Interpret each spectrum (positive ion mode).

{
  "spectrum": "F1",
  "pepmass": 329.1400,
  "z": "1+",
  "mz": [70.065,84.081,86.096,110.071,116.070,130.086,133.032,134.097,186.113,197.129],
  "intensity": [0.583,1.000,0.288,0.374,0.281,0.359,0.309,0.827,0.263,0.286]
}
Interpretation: Low-mass fragments fit 134.097 C9H12N+, 116.070 C5H10NO2+, 110.071 C5H8N3+, 86.096 C5H12N+, 84.081 C5H10N+, 70.065 C4H8N+. Possible markers: 110.071 (histidine immonium), 86.096 (leucine or isoleucine immonium), 84.081 (lysine or pipecolate immonium). Formula: undetermined. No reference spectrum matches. Elutes at 37 s.

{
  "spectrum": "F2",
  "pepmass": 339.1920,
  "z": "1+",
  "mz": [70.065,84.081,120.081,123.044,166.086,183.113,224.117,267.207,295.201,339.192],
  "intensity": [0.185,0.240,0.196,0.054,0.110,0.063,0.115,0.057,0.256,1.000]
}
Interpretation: Low-mass fragments fit 123.044 C7H7O2+, 120.081 C8H10N+, 84.081 C5H10N+, 70.065 C4H8N+. Possible markers: 120.081 (phenylalanine immonium), 84.081 (lysine or pipecolate immonium), 70.065 (proline immonium). Tentative formulas, best first: C17H27N2O5+ (85% of fragment height). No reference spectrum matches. Elutes at 135 s.

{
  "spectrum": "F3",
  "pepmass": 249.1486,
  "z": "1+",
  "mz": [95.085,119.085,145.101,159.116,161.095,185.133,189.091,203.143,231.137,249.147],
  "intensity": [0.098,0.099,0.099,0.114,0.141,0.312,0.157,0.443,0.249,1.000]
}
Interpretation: Mass differences fit H2O to 231.137, CH2O2 to 203.143, CH2O2 + H2O to 185.133. Low-mass fragments fit 145.101 C11H13+, 119.085 C9H11+, 95.085 C7H11+. Formula: undetermined. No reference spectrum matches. Elutes at 180 s.

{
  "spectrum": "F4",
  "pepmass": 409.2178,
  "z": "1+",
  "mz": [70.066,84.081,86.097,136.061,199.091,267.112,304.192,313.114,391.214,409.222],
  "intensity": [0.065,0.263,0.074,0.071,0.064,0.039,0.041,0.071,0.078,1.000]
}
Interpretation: Low-mass fragments fit 136.061 C5H6N5+, 86.097 C5H12N+, 84.081 C5H10N+, 70.066 C4H8N+. Possible markers: 136.061 (protonated adenine), 86.097 (leucine or isoleucine immonium), 84.081 (lysine or pipecolate immonium). Formula: undetermined. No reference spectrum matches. Elutes at 192 s.

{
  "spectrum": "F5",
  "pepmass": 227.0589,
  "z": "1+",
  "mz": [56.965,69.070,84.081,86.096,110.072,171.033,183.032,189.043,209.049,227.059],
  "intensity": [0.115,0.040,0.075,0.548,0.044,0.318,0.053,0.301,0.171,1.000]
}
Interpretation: Likely metal adduct ion. This scan alone may not settle the call. (p = 0.95). Elutes at 195 s.

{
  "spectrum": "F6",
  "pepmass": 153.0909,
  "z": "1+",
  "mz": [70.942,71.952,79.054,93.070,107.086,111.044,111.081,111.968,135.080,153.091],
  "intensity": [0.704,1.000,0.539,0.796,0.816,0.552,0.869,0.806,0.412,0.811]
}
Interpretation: Ion formula C9H13O2+; adduct and structure open. (p = 1.00). Elutes at 196 s.
Fragment ions: 153.091: C9H13O2+ precursor | 135.080: C9H11O+ | 111.081: C7H11O+ | 111.044: C6H7O2+ | 107.086: C8H11+ | 93.070: C7H9+ | 79.054: C6H7+

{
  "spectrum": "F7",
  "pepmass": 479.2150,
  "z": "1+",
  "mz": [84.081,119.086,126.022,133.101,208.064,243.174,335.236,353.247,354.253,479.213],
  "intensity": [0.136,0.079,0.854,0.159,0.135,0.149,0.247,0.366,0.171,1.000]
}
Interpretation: Low-mass fragments fit 133.101 C10H13+, 119.086 C9H11+, 84.081 C5H10N+. Possible markers: 84.081 (lysine or pipecolate immonium). Formula: undetermined. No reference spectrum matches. Elutes at 202 s.

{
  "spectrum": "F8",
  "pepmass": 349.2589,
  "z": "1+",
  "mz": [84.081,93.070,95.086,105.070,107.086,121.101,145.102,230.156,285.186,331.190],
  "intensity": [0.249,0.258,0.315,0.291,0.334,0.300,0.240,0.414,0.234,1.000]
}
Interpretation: Low-mass fragments fit 145.102 C11H13+, 121.101 C9H13+, 107.086 C8H11+, 105.070 C8H9+, 95.086 C7H11+, 93.070 C7H9+, 84.081 C5H10N+. Possible markers: 84.081 (lysine or pipecolate immonium). Formula: undetermined. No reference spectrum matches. Elutes at 209 s.

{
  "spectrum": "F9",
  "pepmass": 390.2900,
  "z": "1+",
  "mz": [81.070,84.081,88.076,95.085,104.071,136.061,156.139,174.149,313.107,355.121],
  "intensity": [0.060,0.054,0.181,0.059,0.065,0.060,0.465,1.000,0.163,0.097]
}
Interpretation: Low-mass fragments fit 174.149 C9H20NO2+, 156.139 C9H18NO+, 104.071 C4H10NO2+, 95.085 C7H11+, 88.076 C4H10NO+, 84.081 C5H10N+, 81.070 C6H9+. Formula: undetermined. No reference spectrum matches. Elutes at 215 s.

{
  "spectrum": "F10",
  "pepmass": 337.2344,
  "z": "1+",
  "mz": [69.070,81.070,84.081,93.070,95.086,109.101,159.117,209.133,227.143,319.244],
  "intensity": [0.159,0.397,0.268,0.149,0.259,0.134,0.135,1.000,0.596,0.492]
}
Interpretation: Low-mass fragments fit 109.101 C8H13+, 95.086 C7H11+, 93.070 C7H9+, 84.081 C5H10N+, 81.070 C6H9+, 69.070 C5H9+. Possible markers: 84.081 (lysine or pipecolate immonium). Formula: undetermined. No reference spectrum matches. Elutes at 221 s.

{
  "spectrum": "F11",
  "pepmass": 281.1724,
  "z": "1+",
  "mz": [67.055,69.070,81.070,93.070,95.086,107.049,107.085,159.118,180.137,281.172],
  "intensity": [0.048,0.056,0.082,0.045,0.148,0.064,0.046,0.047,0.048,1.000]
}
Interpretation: Low-mass fragments fit 107.085 C8H11+, 95.086 C7H11+, 81.070 C6H9+, 69.070 C5H9+, 67.055 C5H7+. Tentative formulas, best first: C10H26N4O3P+ (87% of fragment height). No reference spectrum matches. Elutes at 230 s.

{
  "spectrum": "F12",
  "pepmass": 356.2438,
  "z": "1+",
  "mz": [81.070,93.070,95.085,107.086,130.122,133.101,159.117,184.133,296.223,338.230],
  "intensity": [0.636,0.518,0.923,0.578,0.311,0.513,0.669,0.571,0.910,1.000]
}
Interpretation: Ion formula C19H34NO5+; adduct and structure open. (p = 0.92). Elutes at 242 s.
Fragment ions: 296.223: C17H30NO3+ | 184.133: C10H18NO2+ | 159.117: C12H15+ | 133.101: C10H13+ | 130.122: C7H16NO+ | 107.086: C8H11+ | 95.085: C7H11+ | 93.070: C7H9+ | 81.070: C6H9+

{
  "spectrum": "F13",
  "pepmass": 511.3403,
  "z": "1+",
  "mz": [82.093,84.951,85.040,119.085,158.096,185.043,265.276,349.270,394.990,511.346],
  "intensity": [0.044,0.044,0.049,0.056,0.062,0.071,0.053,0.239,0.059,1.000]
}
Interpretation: Low-mass fragments fit 119.085 C9H11+, 85.040 C3H5N2O+. Formula: undetermined. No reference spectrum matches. Elutes at 269 s.

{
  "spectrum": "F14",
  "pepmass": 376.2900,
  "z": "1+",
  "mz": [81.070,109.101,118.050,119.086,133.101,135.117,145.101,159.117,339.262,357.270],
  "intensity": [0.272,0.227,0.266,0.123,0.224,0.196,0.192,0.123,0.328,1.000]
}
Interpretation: Low-mass fragments fit 159.117 C12H15+, 145.101 C11H13+, 135.117 C10H15+, 133.101 C10H13+, 119.086 C9H11+, 118.050 C4H8NO3+, 109.101 C8H13+, 81.070 C6H9+. Formula: undetermined. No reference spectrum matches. Elutes at 348 s.

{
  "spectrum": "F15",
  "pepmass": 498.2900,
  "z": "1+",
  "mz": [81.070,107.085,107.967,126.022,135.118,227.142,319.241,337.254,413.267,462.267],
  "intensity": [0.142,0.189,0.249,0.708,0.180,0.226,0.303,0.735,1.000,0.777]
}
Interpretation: Low-mass fragments fit 107.085 C8H11+, 81.070 C6H9+. Formula: undetermined. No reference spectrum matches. Elutes at 348 s.

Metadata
Organism: Mus musculus
MS platform: Q Exactive
Sample: sleep: sleep deprivation; material: stool; extract: methanol-water (1:1); latitude and longitude as deposited: 42.06 N, 87.67 W; strain: C57BL/6N; method: C18 reverse phase, positive mode, Q Exactive; time: surgery; treatment: BBS (control)
Title: ONR Primary - Stool
Repository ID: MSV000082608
